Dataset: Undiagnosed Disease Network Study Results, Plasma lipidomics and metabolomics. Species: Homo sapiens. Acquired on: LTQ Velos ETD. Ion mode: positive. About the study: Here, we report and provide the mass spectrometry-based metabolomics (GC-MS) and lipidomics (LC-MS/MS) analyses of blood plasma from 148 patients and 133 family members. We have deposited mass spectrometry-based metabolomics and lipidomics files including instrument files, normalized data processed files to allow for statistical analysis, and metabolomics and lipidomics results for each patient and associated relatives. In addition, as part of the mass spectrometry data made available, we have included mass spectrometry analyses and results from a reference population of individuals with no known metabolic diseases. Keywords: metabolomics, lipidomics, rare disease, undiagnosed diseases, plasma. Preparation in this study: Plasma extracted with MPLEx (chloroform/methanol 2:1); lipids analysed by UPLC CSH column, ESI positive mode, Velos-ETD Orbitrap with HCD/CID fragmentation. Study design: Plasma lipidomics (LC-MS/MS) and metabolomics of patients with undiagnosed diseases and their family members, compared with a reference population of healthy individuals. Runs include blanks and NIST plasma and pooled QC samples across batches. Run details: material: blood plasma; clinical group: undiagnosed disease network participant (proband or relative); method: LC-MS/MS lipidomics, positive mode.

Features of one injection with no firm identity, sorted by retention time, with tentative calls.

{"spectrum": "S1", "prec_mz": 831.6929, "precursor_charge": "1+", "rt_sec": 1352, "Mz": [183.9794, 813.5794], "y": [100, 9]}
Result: C47H96N2O7P+; most likely C47H95N2O7P as [M+H]+. No structure assigned. A better scan would help confirm this.

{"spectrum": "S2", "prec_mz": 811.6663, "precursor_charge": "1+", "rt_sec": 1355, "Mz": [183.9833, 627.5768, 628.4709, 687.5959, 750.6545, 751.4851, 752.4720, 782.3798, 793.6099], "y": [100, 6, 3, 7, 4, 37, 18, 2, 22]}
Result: Ion formula C47H92N2O6P+; adduct and structure open. A better scan would help confirm this. Some main peaks are unassigned, so the spectrum may be mixed.

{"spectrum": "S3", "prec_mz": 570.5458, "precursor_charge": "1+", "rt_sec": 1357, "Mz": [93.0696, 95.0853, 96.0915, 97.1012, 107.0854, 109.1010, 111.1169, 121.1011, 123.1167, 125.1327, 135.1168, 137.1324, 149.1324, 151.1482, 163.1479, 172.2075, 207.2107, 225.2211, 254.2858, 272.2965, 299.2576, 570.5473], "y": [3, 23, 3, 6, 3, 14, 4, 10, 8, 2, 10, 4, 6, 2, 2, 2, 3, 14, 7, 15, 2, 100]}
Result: By mass alone: 163.1479 C12H19+, 151.1482 C11H19+, 149.1324 C11H17+, 137.1324 C10H17+, 135.1168 C10H15+, 125.1327 C9H17+, 123.1167 C9H15+, 121.1011 C9H13+, 111.1169 C8H15+, 109.1010 C8H13+, 107.0854 C8H11+, 97.1012 C7H13+, 95.0853 C7H11+, 93.0696 C7H9+. No formula scored well. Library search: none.

{"spectrum": "S4", "prec_mz": 795.6331, "precursor_charge": "1+", "rt_sec": 1360, "Mz": [146.9817, 572.5762, 590.5881, 612.5688, 736.5607, 795.6349], "y": [14, 3, 3, 100, 38, 2], "label": ["C2H5NaO4P+", "", "", "", "C41H80NNaO6P+ (C3H9N lost)", "precursor"]}
Result: C44H89N2NaO6P+; most likely C44H89N2O6P as [M+Na]+. No structure assigned. Class: Sphingolipids.

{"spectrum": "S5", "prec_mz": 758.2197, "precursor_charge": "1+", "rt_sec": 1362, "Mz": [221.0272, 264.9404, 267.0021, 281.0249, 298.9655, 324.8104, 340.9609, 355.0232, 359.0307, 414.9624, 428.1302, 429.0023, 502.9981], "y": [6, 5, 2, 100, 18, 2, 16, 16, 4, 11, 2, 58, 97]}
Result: Reads as siloxane background ion. A better scan would help confirm this.

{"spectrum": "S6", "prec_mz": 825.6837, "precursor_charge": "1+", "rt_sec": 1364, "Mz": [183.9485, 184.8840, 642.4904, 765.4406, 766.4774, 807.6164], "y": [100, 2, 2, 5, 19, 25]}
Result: Tentative composition C48H94N2O6P+. A better scan would help confirm this. Some main peaks are unassigned, so the spectrum may be mixed.

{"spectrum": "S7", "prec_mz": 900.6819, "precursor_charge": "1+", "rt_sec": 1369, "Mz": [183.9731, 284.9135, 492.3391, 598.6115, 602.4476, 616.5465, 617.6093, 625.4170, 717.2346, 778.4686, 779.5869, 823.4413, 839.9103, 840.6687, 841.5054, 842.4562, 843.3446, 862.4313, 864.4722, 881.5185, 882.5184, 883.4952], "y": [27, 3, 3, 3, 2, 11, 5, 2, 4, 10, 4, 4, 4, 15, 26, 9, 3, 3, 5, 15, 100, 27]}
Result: Tentative composition C54H95NO7P+. A better scan would help confirm this. Some main peaks are unassigned, so the spectrum may be mixed.

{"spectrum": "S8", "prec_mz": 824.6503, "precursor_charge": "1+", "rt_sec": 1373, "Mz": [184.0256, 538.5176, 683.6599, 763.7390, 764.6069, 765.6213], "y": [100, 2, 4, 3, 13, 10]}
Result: Tentative composition C48H91NO7P+. A better scan would help confirm this.

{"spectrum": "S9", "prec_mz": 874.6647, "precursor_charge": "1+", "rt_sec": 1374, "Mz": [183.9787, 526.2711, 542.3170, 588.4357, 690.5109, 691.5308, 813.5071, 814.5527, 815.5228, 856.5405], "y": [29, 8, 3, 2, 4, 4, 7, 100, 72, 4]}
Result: Tentative composition C52H93NO7P+. A better scan would help confirm this. Some main peaks are unassigned, so the spectrum may be mixed.

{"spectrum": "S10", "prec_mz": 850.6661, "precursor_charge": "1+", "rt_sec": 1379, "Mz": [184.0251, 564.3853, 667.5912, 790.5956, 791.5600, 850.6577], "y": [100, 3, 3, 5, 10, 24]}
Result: Tentative composition C50H93NO7P+. A better scan would help confirm this.

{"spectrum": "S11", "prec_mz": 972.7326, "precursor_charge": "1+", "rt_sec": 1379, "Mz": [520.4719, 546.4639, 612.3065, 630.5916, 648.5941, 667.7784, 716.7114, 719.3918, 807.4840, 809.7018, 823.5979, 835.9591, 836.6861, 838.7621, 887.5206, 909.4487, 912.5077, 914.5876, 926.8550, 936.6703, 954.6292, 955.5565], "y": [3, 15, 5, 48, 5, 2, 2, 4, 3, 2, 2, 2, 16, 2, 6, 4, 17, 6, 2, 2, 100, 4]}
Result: Tentative composition C54H102NO13+. A better scan would help confirm this.

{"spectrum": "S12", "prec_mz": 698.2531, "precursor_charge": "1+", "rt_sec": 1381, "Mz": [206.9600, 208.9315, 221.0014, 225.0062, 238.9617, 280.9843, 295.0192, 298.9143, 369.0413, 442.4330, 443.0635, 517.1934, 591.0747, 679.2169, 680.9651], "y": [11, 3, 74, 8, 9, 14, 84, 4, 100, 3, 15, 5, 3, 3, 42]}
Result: Reads as siloxane background ion. A better scan would help confirm this.

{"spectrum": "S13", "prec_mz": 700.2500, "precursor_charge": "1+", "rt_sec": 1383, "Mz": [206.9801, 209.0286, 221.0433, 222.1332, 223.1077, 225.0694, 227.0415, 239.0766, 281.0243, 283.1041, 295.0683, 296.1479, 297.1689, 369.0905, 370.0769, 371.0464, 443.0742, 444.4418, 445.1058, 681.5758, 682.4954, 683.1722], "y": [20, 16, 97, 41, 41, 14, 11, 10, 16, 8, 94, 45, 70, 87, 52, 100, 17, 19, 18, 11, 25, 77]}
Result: Reads as siloxane background ion. A better scan would help confirm this.

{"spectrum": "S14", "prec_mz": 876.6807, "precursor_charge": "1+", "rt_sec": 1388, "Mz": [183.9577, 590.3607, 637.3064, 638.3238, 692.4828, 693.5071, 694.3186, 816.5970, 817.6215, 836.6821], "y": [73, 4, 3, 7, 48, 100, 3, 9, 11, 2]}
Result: Tentative composition C52H95NO7P+. A better scan would help confirm this.

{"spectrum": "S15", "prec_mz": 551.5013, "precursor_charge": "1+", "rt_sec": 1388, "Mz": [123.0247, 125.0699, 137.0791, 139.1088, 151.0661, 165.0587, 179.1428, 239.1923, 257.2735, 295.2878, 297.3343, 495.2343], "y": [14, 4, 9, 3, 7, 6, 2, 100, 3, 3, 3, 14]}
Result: Ion formula C35H67O4+; adduct and structure open. A better scan would help confirm this. Some main peaks are unassigned, so the spectrum may be mixed.
